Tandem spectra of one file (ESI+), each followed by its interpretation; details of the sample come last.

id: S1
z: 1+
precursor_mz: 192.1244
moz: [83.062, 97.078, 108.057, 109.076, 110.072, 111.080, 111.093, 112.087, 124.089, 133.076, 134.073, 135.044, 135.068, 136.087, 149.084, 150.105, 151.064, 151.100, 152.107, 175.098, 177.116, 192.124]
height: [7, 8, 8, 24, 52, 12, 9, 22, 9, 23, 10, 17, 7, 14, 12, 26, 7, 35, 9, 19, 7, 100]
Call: Composition C9H14N5+; not identified further. This scan alone may not settle the call. Observed at 349 s.
Assigned peaks: 192.124 C9H14N5+ (precursor) | 175.098 C9H11N4+ | 152.107 C7H12N4+• | 136.087 C7H10N3+ | 135.068 C6H7N4+ | 133.076 C8H9N2+ | 112.087 C5H10N3+ | 110.072 C5H8N3+ | 109.076 C6H9N2+

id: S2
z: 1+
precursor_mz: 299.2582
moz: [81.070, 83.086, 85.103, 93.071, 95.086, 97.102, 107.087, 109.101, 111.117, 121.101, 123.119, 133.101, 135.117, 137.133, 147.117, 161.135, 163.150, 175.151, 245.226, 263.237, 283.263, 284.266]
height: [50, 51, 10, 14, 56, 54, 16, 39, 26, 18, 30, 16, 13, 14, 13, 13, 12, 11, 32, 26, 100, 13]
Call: Likely formula C18H34O3 ([M+H]+, ion C18H35O3+). Observed at 339 s.
Assigned peaks: 147.117 C11H15+ | 137.133 C10H17+ | 135.117 C10H15+ | 133.101 C10H13+ | 121.101 C9H13+ | 111.117 C8H15+ | 109.101 C8H13+ | 97.102 C7H13+ | 95.086 C7H11+ | 83.086 C6H11+ | 81.070 C6H9+
Chance of each structure for C18H34O3 [M+H]+: FA 18:1+1O, CCCCCCCCC1OC1CCCCCCCC(=O)O (0.30) | 10-Oxooctadecanoic acid, CCCCCCCCC(=O)CCCCCCCCC(=O)O (0.05) | 12-Oxooctadecanoic acid, CCCCCCC(=O)CCCCCCCCCCC(=O)O (0.04) | not listed (0.61)

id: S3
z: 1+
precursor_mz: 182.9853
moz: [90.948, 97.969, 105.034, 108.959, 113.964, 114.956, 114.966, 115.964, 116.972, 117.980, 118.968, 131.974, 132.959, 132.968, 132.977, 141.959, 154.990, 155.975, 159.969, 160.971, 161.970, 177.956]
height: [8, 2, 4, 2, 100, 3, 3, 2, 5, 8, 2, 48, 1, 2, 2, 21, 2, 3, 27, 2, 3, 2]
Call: Reads as inorganic or metal-containing ion. Observed at 340 s.

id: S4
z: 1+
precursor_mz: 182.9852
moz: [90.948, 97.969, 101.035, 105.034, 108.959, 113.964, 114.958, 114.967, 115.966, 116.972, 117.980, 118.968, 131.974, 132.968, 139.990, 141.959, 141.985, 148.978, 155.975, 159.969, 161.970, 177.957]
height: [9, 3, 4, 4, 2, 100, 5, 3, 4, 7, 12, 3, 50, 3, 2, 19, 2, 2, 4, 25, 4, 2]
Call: Reads as inorganic or metal-containing ion. Observed at 346 s.

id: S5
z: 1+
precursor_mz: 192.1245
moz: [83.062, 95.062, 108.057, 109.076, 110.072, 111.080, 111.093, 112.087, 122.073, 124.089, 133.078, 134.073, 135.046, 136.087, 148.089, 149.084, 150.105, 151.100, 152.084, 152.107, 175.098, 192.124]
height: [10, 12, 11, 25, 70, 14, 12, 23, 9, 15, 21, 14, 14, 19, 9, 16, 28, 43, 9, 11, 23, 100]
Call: Composition C9H14N5+; not identified further. This scan alone may not settle the call. Observed at 355 s.

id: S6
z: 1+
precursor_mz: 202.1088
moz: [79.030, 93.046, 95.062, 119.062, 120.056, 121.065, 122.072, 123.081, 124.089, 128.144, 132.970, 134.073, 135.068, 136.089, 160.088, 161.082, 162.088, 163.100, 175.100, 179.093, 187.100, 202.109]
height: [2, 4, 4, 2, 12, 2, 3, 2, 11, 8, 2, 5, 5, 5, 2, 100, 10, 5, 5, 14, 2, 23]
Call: Best ion formula, uncertain: C10H12N5+. This spectrum alone may not be enough to confirm it. Observed at 357 s.
Assigned peaks: 202.109 C10H12N5+ (precursor) | 161.082 C8H9N4+ | 120.056 C6H6N3+

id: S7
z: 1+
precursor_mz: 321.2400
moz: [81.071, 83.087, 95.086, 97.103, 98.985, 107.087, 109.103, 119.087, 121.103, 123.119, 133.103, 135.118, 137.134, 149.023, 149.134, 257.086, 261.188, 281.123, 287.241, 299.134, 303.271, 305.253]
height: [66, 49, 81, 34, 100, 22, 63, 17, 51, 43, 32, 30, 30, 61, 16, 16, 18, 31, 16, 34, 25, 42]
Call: By mass alone: 95.086 C7H11+. No confident formula. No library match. Observed at 341 s.

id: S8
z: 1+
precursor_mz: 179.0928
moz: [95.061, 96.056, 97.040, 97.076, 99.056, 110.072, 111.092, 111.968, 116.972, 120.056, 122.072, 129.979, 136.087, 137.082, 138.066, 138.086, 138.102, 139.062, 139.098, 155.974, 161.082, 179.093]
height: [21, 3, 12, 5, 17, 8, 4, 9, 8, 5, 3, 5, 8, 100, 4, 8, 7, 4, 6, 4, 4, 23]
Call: Likely formula C8H10N4O ([M+H]+, ion C8H11N4O+). Observed at 346 s.
Assigned peaks: 179.093 C8H11N4O+ (precursor) | 137.082 C6H9N4+ | 136.087 C7H10N3+ | 120.056 C6H6N3+ | 110.072 C5H8N3+ | 99.056 C4H7N2O+ | 97.076 C5H9N2+ | 97.040 C4H5N2O+ | 95.061 C5H7N2+

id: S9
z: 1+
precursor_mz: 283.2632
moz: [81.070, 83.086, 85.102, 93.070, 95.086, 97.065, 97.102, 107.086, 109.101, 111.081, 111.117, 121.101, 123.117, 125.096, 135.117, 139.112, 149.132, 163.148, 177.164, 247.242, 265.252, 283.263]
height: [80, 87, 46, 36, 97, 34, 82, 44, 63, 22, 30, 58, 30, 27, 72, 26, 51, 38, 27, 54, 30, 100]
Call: Likely formula C18H34O2 ([M+H]+, ion C18H35O2+). Class: Fatty Acyls. Observed at 339 s.
Assigned peaks: 283.263 C18H35O2+ (precursor) | 149.132 C11H17+ | 139.112 C9H15O+ | 135.117 C10H15+ | 125.096 C8H13O+ | 123.117 C9H15+ | 121.101 C9H13+ | 111.117 C8H15+ | 111.081 C7H11O+ | 109.101 C8H13+ | 107.086 C8H11+ | 97.102 C7H13+ | 97.065 C6H9O+ | 95.086 C7H11+ | 93.070 C7H9+ | 85.102 C6H13+ | 83.086 C6H11+ | 81.070 C6H9+

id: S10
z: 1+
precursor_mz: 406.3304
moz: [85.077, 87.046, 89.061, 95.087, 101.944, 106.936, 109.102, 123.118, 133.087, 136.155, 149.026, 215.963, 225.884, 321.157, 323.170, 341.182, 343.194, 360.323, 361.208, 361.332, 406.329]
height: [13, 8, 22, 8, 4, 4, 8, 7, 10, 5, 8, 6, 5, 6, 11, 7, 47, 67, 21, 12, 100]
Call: Best ion formula, uncertain: C23H45NNaO3+. Another ion of the same compound would help confirm this. Observed at 356 s.

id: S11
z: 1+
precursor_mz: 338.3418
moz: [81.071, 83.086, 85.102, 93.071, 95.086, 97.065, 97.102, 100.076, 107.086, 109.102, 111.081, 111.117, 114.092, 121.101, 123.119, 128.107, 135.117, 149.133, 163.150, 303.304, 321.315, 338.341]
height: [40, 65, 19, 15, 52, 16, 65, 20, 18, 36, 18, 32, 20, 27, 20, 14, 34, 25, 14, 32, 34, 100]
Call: Likely formula C22H43NO ([M+H]+, ion C22H44NO+). Observed at 350 s.
Assigned peaks: 338.341 C22H44NO+ (precursor) | 149.133 C11H17+ | 135.117 C10H15+ | 128.107 C7H14NO+ | 121.101 C9H13+ | 114.092 C6H12NO+ | 111.117 C8H15+ | 111.081 C7H11O+ | 109.102 C8H13+ | 107.086 C8H11+ | 100.076 C5H10NO+ | 97.102 C7H13+ | 97.065 C6H9O+ | 95.086 C7H11+ | 85.102 C6H13+ | 83.086 C6H11+ | 81.071 C6H9+

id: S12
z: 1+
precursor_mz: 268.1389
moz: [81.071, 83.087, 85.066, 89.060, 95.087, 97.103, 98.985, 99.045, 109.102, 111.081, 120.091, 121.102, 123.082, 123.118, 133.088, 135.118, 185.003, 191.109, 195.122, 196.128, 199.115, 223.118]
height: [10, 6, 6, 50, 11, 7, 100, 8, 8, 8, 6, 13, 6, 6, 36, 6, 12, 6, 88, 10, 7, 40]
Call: Best ion formula, uncertain: C10H22NO7+. This spectrum alone may not be enough to confirm it. Observed at 361 s.

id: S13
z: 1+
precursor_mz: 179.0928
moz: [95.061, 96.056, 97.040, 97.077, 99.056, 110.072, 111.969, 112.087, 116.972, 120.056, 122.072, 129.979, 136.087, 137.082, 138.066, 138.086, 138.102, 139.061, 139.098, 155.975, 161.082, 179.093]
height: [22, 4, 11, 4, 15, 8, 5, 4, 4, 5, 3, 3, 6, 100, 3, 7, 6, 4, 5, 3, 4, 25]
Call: Likely formula C8H10N4O ([M+H]+, ion C8H11N4O+). Observed at 352 s.
Assigned peaks: 179.093 C8H11N4O+ (precursor) | 137.082 C6H9N4+ | 136.087 C7H10N3+ | 120.056 C6H6N3+ | 112.087 C5H10N3+ | 110.072 C5H8N3+ | 99.056 C4H7N2O+ | 97.040 C4H5N2O+ | 96.056 C4H6N3+ | 95.061 C5H7N2+

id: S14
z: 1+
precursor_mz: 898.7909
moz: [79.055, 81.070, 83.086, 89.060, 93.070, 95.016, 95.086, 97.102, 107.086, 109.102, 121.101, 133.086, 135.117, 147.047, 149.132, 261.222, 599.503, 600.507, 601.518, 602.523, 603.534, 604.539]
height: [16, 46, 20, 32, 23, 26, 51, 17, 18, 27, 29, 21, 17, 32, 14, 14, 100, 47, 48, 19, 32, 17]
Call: By mass alone: 135.117 C10H15+, 133.086 C6H13O3+, 121.101 C9H13+, 109.102 C8H13+, 107.086 C8H11+, 97.102 C7H13+, 95.086 C7H11+, 93.070 C7H9+, 89.060 C4H9O2+, 83.086 C6H11+, 81.070 C6H9+, 79.055 C6H7+. No confident formula. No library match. Observed at 357 s.

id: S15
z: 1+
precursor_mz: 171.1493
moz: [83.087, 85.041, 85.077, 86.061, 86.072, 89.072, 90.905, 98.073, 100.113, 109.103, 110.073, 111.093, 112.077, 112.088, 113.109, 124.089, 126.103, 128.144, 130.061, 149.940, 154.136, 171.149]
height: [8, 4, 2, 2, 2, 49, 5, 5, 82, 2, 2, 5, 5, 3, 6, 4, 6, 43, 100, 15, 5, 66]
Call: Best ion formula, uncertain: C9H19N2O+. Observed at 357 s.
Assigned peaks: 171.149 C9H19N2O+ (precursor) | 128.144 C8H18N+ | 100.113 C6H14N+ | 89.072 C3H9N2O+

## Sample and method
Source given for the study: environmental samples
Mass spectrometer: Q-Exactive
Preparation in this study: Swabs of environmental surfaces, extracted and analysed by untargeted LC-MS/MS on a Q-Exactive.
Setting: human habitat
Material: environmental swab
Study: MS Human Habitat Group 2
Accession: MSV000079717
